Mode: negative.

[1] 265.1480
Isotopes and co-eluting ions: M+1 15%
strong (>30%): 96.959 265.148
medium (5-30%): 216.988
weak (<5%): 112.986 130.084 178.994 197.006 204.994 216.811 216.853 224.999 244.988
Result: Candidate ion formulas, none certain: C12H25O4S- (33% of fragment height). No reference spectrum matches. tR 578 s. Collision energy 40.

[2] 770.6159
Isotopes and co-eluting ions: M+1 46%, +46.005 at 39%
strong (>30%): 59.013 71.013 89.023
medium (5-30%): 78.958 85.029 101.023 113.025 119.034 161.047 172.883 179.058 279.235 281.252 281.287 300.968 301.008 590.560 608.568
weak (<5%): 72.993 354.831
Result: Likely the lipid HexCer 38:1;O3 (C44H85NO9, [M-H]-). (p = 0.87). tR 582 s. Collision energy 40.
Assigned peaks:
- 59.013 C2H3O2-
- 71.013 C3H3O2-
- 72.993 C2HO3-
- 85.029 C4H5O2-
- 89.023 C3H5O3-
- 101.023 C4H5O3-
- 119.034 C4H7O4-
- 179.058 C9H9NO3-•

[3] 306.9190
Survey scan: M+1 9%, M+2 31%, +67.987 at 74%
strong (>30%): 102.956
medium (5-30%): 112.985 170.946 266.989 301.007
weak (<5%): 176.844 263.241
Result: Reads as inorganic or metal-containing ion. (p = 0.80). tR 579 s. Collision energy 40.

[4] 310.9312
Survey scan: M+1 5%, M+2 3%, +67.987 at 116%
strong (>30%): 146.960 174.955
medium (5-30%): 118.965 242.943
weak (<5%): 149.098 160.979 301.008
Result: Reads as inorganic or metal-containing ion. (p = 0.80). tR 582 s. Collision energy 40.

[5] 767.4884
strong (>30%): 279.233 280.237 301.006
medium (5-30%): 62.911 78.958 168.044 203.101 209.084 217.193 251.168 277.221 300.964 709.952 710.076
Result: Composition C42H72O10P-; not identified further. The spectrum may be mixed. tR 579 s. Collision energy 40.

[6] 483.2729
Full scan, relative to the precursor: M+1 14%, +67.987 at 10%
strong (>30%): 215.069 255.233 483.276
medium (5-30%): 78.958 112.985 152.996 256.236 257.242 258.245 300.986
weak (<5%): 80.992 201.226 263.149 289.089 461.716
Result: Best ion formula, uncertain: C22H44O9P-. This scan alone may not settle the call. tR 581 s. Collision energy 40.

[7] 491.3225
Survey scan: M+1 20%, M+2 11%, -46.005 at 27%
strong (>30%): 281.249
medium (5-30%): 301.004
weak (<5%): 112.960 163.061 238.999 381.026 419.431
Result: Composition C25H47O9-; not identified further. tR 578 s. Collision energy 40.

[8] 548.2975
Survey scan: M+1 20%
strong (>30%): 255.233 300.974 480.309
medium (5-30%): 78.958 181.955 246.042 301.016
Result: Best ion formula, uncertain: C24H48NNaO9P-. Another ion of the same compound would help confirm this. tR 582 s. Collision energy 40.

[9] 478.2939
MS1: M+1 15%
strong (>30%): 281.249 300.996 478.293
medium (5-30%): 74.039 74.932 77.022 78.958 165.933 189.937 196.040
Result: Composition C23H45NO7P-; not identified further. tR 581 s. Collision energy 40.

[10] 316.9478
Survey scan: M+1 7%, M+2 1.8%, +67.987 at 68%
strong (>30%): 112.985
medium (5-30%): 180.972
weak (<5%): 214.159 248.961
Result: Composition C13H2O8P-; not identified further. May be an in-source fragment. Some main peaks are unassigned, so the spectrum may be mixed. tR 579 s. Collision energy 40.

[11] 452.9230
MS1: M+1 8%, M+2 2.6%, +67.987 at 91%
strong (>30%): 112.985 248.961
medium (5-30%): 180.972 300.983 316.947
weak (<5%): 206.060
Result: Reads as inorganic or metal-containing ion. (p = 0.80). tR 580 s. Collision energy 40.

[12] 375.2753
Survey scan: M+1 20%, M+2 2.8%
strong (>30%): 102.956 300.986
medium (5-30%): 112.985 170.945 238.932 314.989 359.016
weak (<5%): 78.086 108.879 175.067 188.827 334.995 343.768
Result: Best ion formula, uncertain: C20H39O6-. This scan alone may not settle the call. Some main peaks are unassigned, so the spectrum may be mixed. tR 580 s. Collision energy 40.

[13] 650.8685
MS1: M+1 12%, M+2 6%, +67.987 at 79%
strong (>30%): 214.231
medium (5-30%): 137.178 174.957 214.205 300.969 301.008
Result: Reads as inorganic or metal-containing ion. This scan alone may not settle the call. (p = 0.78). tR 582 s. Collision energy 40.

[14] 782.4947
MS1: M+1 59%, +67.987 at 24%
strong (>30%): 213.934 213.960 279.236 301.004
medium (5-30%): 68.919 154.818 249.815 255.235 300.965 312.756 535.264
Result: Best ion formula, uncertain: C42H73NO10P-. This scan alone may not settle the call. Some main peaks are unassigned, so the spectrum may be mixed. tR 581 s. Collision energy 40.

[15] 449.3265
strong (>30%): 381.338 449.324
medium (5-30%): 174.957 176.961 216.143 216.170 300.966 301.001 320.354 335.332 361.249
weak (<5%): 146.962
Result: Best ion formula, uncertain: C25H46NaO5-. Another ion of the same compound would help confirm this. The spectrum may be mixed. tR 579 s. Collision energy 40.

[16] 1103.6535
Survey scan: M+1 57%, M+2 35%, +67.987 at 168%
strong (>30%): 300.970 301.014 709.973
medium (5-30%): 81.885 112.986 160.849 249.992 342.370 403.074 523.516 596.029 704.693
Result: Best ion formula, uncertain: C60H95O18-. This scan alone may not settle the call. tR 582 s. Collision energy 40.

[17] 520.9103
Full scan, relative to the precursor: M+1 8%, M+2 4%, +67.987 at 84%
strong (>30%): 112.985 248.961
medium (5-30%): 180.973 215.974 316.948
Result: Reads as inorganic or metal-containing ion. (p = 0.80). tR 579 s. Collision energy 40.

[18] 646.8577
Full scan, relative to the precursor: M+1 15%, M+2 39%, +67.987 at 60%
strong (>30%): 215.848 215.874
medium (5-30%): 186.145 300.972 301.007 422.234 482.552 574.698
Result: Reads as inorganic or metal-containing ion. (p = 0.65). tR 581 s. Collision energy 40.

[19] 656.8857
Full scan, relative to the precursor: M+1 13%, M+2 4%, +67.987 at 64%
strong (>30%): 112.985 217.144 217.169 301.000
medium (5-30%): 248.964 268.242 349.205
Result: Reads as inorganic or metal-containing ion. This scan alone may not settle the call. (p = 0.78). tR 580 s. Collision energy 40.

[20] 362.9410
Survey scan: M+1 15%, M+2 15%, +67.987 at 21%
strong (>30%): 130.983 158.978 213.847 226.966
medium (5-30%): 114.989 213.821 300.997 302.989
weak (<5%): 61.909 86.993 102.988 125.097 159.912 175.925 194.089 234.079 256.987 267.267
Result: Reads as inorganic or metal-containing ion. (p = 0.80). tR 580 s. Collision energy 40.

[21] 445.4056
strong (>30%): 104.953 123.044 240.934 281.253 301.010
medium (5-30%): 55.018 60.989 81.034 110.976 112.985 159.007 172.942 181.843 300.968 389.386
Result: Formula: undetermined. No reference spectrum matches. The spectrum may be mixed. tR 581 s. Collision energy 40.

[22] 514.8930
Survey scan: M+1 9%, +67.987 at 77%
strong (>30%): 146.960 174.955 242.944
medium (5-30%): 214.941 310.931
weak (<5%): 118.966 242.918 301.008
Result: Reads as inorganic or metal-containing ion. This scan alone may not settle the call. (p = 0.78). tR 580 s. Collision energy 40.

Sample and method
Source: Triticum aestivum
Mass spectrometer: Thermo Q Exactive HF-X Orbitrap
Strain: Zhengmai 7698
Method: negative polarity, C18
Material: grain
Extract: 80% methanol
Sample: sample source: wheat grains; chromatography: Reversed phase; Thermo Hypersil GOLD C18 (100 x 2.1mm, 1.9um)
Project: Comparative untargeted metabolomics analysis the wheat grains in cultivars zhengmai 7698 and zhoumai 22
